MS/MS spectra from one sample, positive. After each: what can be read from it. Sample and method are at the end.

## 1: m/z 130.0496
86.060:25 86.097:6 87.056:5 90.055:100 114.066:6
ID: Ion formula probably C5H8NO3+. This spectrum alone may not be enough to confirm it. Observed at 507 s. CE 35.
Peak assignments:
86.060: C4H8NO+ (CO2 lost)
Chance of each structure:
Pyroglutamic acid, O=C1CCC(C(=O)O)N1 as [M+H]+ (24%)
glutamic acid, NC(CCC(=O)O)C(=O)O as [M+H-H2O]+ (3%)
none of these (73%)

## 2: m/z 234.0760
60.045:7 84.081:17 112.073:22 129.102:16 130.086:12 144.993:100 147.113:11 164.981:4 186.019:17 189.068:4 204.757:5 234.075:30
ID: Tentatively C[N+](C)(CCO)CCCS(=O)(=O)[O-] (C7H17NO4S, [M+Na]+). Likely class: Organic sulfonic acids and derivatives. Observed at 511 s. CE 35.
Peak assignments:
60.045: C2H6NO+
84.081: C5H10N+
112.073: C4H11NNaO+
130.086: C6H12NO2+
144.993: C3H6NaO3S+ (C4H11NO lost)
234.075: precursor
Chance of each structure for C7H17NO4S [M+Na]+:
C[N+](C)(CCO)CCCS(=O)(=O)[O-] (69%)
none of these (31%)

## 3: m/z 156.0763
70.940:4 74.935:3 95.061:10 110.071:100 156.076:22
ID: Ion C6H10N3O2+, likely [M+H]+ of C6H9N3O2; structure open. Observed at 517 s. CE 35.
Peak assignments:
95.061: C5H7N2+ (CH3NO2 lost)
110.071: C5H8N3+ (CH2O2 lost)
156.076: precursor
Chance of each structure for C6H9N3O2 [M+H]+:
histidine, NC(Cc1c[nH]cn1)C(=O)O (38%)
3-(1-Pyrazolyl)-alanine, NC(Cn1cccn1)C(=O)O (5%)
Cc1ncc(N)n1CC(=O)O (in silico) (4%)
none of these (53%)

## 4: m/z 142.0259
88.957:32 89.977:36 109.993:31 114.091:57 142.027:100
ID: Ion formula probably C4H9KNO2+. Another ion of the same compound would help confirm this. Observed at 518 s. CE 35.

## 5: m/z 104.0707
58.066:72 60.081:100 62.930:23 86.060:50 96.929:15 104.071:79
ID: Composition C4H10NO2+; not identified further. Observed at 521 s. CE 35.
Peak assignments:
58.066: C3H8N+ (CH2O2 lost)
60.081: C3H10N+ (CO2 lost)
86.060: C4H8NO+ (H2O lost)
104.071: precursor
Chance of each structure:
gamma-Butyrolactone, O=C1CCCO1 as [M+NH4]+ (27%)
1-[hydroxy(methyl)amino]propan-2-one, CC(=O)CN(C)O as [M+H]+ (5%)
none of these (68%)

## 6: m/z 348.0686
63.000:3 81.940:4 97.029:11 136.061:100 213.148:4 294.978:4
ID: Tentatively adenosine 5'-monophosphate, Nc1ncnc2c1ncn2C1OC(COP(=O)(O)O)C(O)C1O (C10H14N5O7P, [M+H]+). Observed at 524 s. CE 35.
Peak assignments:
97.029: C5H5O2+
136.061: C5H6N5+
Chance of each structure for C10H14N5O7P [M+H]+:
adenosine 5'-monophosphate, Nc1ncnc2c1ncn2C1OC(COP(=O)(O)O)C(O)C1O (55%)
2'-Adenylic acid, Nc1ncnc2c1ncn2C1OC(CO)C(O)C1OP(=O)(O)O (10%)
N=c1ncn(C2OC(COP(=O)(O)O)C(O)C2O)c2nc[nH]c12 (3%)
3'-AMP, Nc1ncnc2c1ncn2C1OC(CO)C(OP(=O)(O)O)C1O (3%)
none of these (29%)

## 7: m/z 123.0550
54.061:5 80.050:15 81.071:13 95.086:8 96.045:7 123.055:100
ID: Ion C6H7N2O+, likely [M+H]+ of C6H6N2O; structure open. Observed at 524 s. CE 35.

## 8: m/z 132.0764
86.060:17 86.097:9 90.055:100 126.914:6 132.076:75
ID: [M+H]+ of C4H9N3O2, probably Creatine, CN(CC(=O)O)C(=N)N. Likely class: Carboxylic acids and derivatives. Observed at 531 s. CE 35.
Peak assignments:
90.055: C3H8NO2+ (CH2N2 lost)
132.076: precursor
Chance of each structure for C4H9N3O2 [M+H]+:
Creatine, CN(CC(=O)O)C(=N)N (87%)
none of these (13%)

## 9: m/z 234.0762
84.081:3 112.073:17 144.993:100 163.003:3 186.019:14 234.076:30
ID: Tentatively C[N+](C)(CCO)CCCS(=O)(=O)[O-] (C7H17NO4S, [M+Na]+). Likely class: Organic sulfonic acids and derivatives. Observed at 534 s. CE 35.
Peak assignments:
112.073: C4H11NNaO+
144.993: C3H6NaO3S+ (C4H11NO lost)
234.076: precursor
Chance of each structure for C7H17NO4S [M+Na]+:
C[N+](C)(CCO)CCCS(=O)(=O)[O-] (53%)
none of these (47%)

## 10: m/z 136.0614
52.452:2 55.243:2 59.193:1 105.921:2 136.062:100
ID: Composition C5H6N5+; not identified further. This scan alone may not settle the call. Observed at 537 s. CE 35.

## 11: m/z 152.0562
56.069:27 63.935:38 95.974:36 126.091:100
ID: Ion formula probably C5H6N5O+. Some main peaks are unassigned, so the spectrum may be mixed. Observed at 541 s. CE 35.

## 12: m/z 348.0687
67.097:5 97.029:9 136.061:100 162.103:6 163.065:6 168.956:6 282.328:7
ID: Tentatively adenosine 5'-monophosphate, Nc1ncnc2c1ncn2C1OC(COP(=O)(O)O)C(O)C1O (C10H14N5O7P, [M+H]+). Observed at 547 s. CE 35.
Peak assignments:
97.029: C5H5O2+
136.061: C5H6N5+
162.103: C9H12N3+
Chance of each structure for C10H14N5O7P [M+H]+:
adenosine 5'-monophosphate, Nc1ncnc2c1ncn2C1OC(COP(=O)(O)O)C(O)C1O (50%)
2'-Adenylic acid, Nc1ncnc2c1ncn2C1OC(CO)C(O)C1OP(=O)(O)O (7%)
N=c1ncn(C2OC(COP(=O)(O)O)C(O)C2O)c2nc[nH]c12 (4%)
none of these (39%)

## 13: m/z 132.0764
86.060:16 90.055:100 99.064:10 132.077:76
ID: Ion C4H10N3O2+, likely [M+H]+ of C4H9N3O2; structure open. Likely class: Carboxylic acids and derivatives. Observed at 558 s. CE 35.
Peak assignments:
90.055: C3H8NO2+ (CH2N2 lost)
132.077: precursor
Chance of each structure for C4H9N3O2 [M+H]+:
Creatine, CN(CC(=O)O)C(=N)N (32%)
2-carbamimidamidopropanoic acid, CC(NC(=N)N)C(=O)O (4%)
none of these (64%)

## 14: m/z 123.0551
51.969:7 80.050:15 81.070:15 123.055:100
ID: Composition C6H7N2O+; not identified further. This scan alone may not settle the call. Observed at 558 s. CE 35.

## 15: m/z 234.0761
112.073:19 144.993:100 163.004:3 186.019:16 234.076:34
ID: Tentatively C[N+](C)(CCO)CCCS(=O)(=O)[O-] (C7H17NO4S, [M+Na]+). Likely class: Organic sulfonic acids and derivatives. Observed at 561 s. CE 35.
Peak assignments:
112.073: C4H11NNaO+
144.993: C3H6NaO3S+ (C4H11NO lost)
234.076: precursor
Chance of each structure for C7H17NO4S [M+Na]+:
C[N+](C)(CCO)CCCS(=O)(=O)[O-] (53%)
none of these (47%)

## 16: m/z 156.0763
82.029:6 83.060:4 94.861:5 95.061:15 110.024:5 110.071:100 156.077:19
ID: [M+H]+ of C6H9N3O2, probably histidine, NC(Cc1c[nH]cn1)C(=O)O. Likely class: Carboxylic acids and derivatives. Observed at 565 s. CE 35.
Peak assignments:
82.029: C4H4NO+ (C2H6N2O lost)
83.060: C4H7N2+ from *Cc1c[nH]cn1
95.061: C5H7N2+ (CH3NO2 lost)
110.024: C5H4NO2+ (CH6N2 lost)
110.071: C5H8N3+ histidine immonium
156.077: precursor
Chance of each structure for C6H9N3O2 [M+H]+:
histidine, NC(Cc1c[nH]cn1)C(=O)O (89%)
none of these (11%)

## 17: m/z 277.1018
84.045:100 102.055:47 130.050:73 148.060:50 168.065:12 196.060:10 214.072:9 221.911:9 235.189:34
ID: [M+H]+ of C10H16N2O7, probably .gamma.-Glutamyl-L-glutamic Acid, NC(CCC(=O)NC(CCC(=O)O)C(=O)O)C(=O)O. Likely class: Carboxylic acids and derivatives. Observed at 568 s. CE 35.
Peak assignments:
84.045: C4H6NO+
102.055: C4H8NO2+ from *CCC(N)C(=O)O
130.050: C5H8NO3+ from *C(=O)CCC(N)C(=O)O
148.060: C5H10NO4+ from *NC(CCC(=O)O)C(=O)O
168.065: C8H10NO3+
196.060: C9H10NO4+ (CH7NO3 lost)
214.072: C9H12NO5+ (CH5NO2 lost)
Chance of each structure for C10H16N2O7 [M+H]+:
.gamma.-Glutamyl-L-glutamic Acid, NC(CCC(=O)NC(CCC(=O)O)C(=O)O)C(=O)O (82%)
Glu-glu, NC(CCC(=O)O)C(=O)NC(CCC(=O)O)C(=O)O (5%)
none of these (13%)

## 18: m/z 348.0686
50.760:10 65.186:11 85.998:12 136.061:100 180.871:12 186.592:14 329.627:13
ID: Ion C10H15N5O7P+, likely [M+H]+ of C10H14N5O7P; structure open. Observed at 578 s. CE 35.
Chance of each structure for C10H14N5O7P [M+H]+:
2'-Adenylic acid, Nc1ncnc2c1ncn2C1OC(CO)C(O)C1OP(=O)(O)O (28%)
3'-AMP, Nc1ncnc2c1ncn2C1OC(CO)C(OP(=O)(O)O)C1O (5%)
adenosine 5'-monophosphate, Nc1ncnc2c1ncn2C1OC(COP(=O)(O)O)C(O)C1O (4%)
none of these (63%)

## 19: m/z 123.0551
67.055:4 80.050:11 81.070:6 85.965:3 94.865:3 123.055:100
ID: Ion C6H7N2O+, likely [M+H]+ of C6H6N2O; structure open. Observed at 582 s. CE 35.
Peak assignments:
67.055: C5H7+ (CN2O lost)
80.050: C5H6N+ (HNCO lost)
123.055: precursor
Chance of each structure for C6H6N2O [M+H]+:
Nicotinamide, NC(=O)c1cccnc1 (30%)
Isonicotinamide, NC(=O)c1ccncc1 (30%)
none of these (40%)

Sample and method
Source: Mus musculus
Instrument: Thermo Q Exactive Orbitrap
Material: placenta
Genotype: Akita (diabetic dam)
Method: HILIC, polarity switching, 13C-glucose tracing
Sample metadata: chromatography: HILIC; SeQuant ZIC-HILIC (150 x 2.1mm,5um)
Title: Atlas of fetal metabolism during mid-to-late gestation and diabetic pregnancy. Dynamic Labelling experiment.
